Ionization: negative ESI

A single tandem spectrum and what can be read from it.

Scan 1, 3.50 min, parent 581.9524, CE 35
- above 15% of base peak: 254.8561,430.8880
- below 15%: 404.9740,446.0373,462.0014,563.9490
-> Reads as inorganic or metal-containing ion.
